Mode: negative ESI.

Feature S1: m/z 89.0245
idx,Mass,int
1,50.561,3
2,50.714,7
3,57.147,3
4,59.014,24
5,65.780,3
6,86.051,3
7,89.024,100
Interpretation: Likely formula C3H6O3 ([M-H]-, ion C3H5O3-). A better scan would help confirm this. Retention time: 6.4 min. Energy setting: 35.
Candidates for C3H6O3 [M-H]-, with the chance of each: 0.29 3-hydroxypropionic acid, O=C(O)CCO; 0.08 Methoxyacetic acid, COCC(=O)O; 0.07 2-methyloxirane-2,3-diol, CC1(O)OC1O; 0.56 other
Peaks: 59.014 C2H3O2- (loss of CH2O); 89.024 precursor

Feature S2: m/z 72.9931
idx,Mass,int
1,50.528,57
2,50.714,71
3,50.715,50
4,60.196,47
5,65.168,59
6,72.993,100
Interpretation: Ion formula C2HO3-; adduct and structure open. May be an in-source fragment. Much of the strong signal is not assigned to this ion. Retention time: 6.5 min. Energy setting: 35.

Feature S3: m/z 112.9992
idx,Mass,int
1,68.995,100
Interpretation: Tentative composition C3HN2O3-. A better scan would help confirm this. Much of the strong signal is not assigned to this ion. The spectrum may be mixed. Retention time: 6.5 min. Energy setting: 35.

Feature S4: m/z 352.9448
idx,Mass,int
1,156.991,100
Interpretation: Probably not a sample metabolite as such: salt cluster ion, C6H12O10PK2-. A better scan would help confirm this. Retention time: 6.5 min. Energy setting: 35.

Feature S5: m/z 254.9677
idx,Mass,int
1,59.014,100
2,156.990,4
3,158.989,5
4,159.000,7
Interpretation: Probably not a sample metabolite as such: salt cluster ion, C6H9O6K2-. Retention time: 6.6 min. Energy setting: 35.

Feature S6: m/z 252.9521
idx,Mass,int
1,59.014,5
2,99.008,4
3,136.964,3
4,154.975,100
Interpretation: Reads as inorganic or metal-containing ion. Retention time: 6.6 min. Energy setting: 35.

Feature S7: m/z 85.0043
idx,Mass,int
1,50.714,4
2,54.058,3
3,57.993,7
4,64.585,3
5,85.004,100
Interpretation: Likely formula C2H2N2O2 ([M-H]-, ion C2HN2O2-). Retention time: 6.4 min. Energy setting: 35.

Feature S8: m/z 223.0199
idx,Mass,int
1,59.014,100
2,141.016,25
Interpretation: Probably not a sample metabolite as such: salt cluster ion, C6H9O6Na2-. Retention time: 6.5 min. Energy setting: 35.

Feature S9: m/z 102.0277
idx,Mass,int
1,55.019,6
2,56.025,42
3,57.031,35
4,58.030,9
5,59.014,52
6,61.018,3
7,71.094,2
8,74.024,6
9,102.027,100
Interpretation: Unknown. Retention time: 6.3 min. Energy setting: 35.

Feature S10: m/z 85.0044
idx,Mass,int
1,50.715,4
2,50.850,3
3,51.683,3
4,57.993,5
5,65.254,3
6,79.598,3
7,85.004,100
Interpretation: Ion formula C2HN2O2-; adduct and structure open. A better scan would help confirm this. Retention time: 6.3 min. Energy setting: 35.

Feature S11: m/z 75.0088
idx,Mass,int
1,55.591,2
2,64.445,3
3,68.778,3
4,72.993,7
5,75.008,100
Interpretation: Ion formula C2H3O3-; adduct and structure open. A better scan would help confirm this. Retention time: 6.4 min. Energy setting: 35.

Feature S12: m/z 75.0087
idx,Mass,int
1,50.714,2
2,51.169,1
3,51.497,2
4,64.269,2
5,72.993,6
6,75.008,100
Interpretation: Ion formula C2H3O3-; adduct and structure open. A better scan would help confirm this. Retention time: 6.3 min. Energy setting: 35.

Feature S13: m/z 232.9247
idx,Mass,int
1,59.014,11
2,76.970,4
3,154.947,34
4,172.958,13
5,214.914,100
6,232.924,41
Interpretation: Reads as inorganic or metal-containing ion. Retention time: 6.3 min. Energy setting: 35.

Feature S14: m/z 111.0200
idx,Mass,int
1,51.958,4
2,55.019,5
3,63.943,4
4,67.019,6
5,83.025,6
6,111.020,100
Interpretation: Likely formula C4H4N2O2 ([M-H]-, ion C4H3N2O2-). Retention time: 6.3 min. Energy setting: 35.

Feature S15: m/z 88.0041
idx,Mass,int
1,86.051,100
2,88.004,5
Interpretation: Ion formula C2H2NO3-; adduct and structure open. A better scan would help confirm this. Much of the strong signal is not assigned to this ion. The spectrum may be mixed. Retention time: 6.4 min. Energy setting: 35.

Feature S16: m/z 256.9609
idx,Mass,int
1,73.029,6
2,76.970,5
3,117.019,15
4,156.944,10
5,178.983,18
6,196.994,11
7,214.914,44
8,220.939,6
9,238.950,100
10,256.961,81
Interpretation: Reads as inorganic or metal-containing ion. Retention time: 6.3 min. Energy setting: 35.

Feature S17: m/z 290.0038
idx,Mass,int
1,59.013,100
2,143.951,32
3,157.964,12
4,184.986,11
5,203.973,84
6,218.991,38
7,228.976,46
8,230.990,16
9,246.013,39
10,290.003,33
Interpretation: Mass differences fit CO2 to 246.013. Low-mass fragments fit 59.013 C2H3O2-. Retention time: 6.4 min. Energy setting: 35.

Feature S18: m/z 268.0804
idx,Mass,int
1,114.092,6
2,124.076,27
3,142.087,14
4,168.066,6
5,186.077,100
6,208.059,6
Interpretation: Low-mass fragments fit 168.066 C8H10NO3-, 142.087 C7H12NO2-, 124.076 C7H10NO-, 114.092 C6H12NO-. Retention time: 6.4 min. Energy setting: 35.

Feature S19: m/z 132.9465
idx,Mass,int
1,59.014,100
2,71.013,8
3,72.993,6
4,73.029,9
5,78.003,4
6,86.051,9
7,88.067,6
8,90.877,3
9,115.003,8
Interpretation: No annotation. Retention time: 6.5 min. Energy setting: 35.

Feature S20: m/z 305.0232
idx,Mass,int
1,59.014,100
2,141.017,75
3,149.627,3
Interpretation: Probably not a sample metabolite as such: salt cluster ion, C8H12O8Na3-. A better scan would help confirm this. Retention time: 6.5 min. Energy setting: 35.

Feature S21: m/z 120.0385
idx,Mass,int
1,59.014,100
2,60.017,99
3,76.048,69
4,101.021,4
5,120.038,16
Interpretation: Mass differences fit CO2 to 76.048, C2H4O2 to 60.017. Retention time: 6.3 min. Energy setting: 35.

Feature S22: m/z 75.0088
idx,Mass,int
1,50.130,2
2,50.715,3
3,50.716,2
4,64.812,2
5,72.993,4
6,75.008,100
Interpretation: Ion formula C2H3O3-; adduct and structure open. A better scan would help confirm this. Retention time: 6.5 min. Energy setting: 35.

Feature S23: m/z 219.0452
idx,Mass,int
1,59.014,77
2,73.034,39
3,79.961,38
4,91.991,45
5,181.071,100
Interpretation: [M+Cl]- of C6H14O6; probably Mannitol, OCC(O)C(O)C(O)C(O)CO or a near isomer. The selected precursor is its M+2 isotope peak. Retention time: 6.5 min. Energy setting: 35.

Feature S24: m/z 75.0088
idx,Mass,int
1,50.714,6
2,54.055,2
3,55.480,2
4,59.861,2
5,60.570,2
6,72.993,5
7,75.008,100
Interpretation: Ion formula C2H3O3-; adduct and structure open. A better scan would help confirm this. Retention time: 6.3 min. Energy setting: 35.

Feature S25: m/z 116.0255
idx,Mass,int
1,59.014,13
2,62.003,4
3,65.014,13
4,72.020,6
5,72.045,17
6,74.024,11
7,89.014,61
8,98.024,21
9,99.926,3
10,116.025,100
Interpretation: Likely formula C6H3N3 ([M-H]-, ion C6H2N3-). The spectrum may be mixed. Retention time: 6.3 min. Energy setting: 35.

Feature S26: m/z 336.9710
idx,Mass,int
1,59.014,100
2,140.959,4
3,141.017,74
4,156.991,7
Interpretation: Probably not a sample metabolite as such: salt cluster ion, C8H12O8NaK2-. Retention time: 6.6 min. Energy setting: 35.

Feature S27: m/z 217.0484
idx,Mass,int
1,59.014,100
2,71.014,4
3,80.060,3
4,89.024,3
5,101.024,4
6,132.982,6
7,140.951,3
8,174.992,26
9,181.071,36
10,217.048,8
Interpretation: [M+Cl]- of C6H14O6; probably Mannitol, OCC(O)C(O)C(O)C(O)CO or a near isomer. Retention time: 6.4 min. Energy setting: 35.
Candidates for C6H14O6 [M+Cl]-, with the chance of each: 0.78 Mannitol, OCC(O)C(O)C(O)C(O)CO; 0.04 2-(hydroxymethyl)pentane-1,2,3,4,5-pentol, OCC(O)C(O)C(O)(CO)CO; 0.18 other
Peaks: 59.014 C2H3O2-; 181.071 C6H13O6- (loss of HCl); 217.048 precursor

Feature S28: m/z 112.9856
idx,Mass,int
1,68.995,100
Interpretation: Likely Trifluoroacetic acid, O=C(O)C(F)(F)F (C2HF3O2, [M-H]-). Class: Carboxylic acids and derivatives. A better scan would help confirm this. Retention time: 6.4 min. Energy setting: 35.
Candidates for C2HF3O2 [M-H]-, with the chance of each: 0.77 Trifluoroacetic acid, O=C(O)C(F)(F)F; 0.23 other
Peaks: 68.995 CF3- (loss of CO2)

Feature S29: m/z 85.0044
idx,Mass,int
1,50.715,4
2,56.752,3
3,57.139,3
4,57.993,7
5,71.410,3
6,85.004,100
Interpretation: Ion formula C2HN2O2-; adduct and structure open. A better scan would help confirm this. Retention time: 6.5 min. Energy setting: 35.

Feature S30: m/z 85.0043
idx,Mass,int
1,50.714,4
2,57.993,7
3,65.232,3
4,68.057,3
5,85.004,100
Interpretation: Ion formula C2HN2O2-; adduct and structure open. A better scan would help confirm this. Retention time: 6.6 min. Energy setting: 35.

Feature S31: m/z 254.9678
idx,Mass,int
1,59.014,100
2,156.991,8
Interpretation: Probably not a sample metabolite as such: salt cluster ion, C6H9O6K2-. Retention time: 6.5 min. Energy setting: 35.

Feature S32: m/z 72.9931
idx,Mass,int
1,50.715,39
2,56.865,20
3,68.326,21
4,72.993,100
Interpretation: Tentative composition C2HO3-. A better scan would help confirm this. Retention time: 6.3 min. Energy setting: 35.

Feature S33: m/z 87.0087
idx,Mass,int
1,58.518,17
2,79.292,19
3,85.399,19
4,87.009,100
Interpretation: Ion formula C3H3O3-; adduct and structure open. A better scan would help confirm this. Retention time: 6.5 min. Energy setting: 35.

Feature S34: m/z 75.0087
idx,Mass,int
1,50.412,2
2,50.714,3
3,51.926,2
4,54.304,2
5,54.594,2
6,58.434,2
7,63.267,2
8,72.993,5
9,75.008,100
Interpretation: Tentative composition C2H3O3-. Retention time: 6.6 min. Energy setting: 35.

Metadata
Species: Homo sapiens
Acquired on: Thermo Orbitrap Fusion Lumos Tribrid
Method: HILIC negative mode
Clinical group: leukemia
Material: pre-infusion CD19 CAR-T cells
Sample: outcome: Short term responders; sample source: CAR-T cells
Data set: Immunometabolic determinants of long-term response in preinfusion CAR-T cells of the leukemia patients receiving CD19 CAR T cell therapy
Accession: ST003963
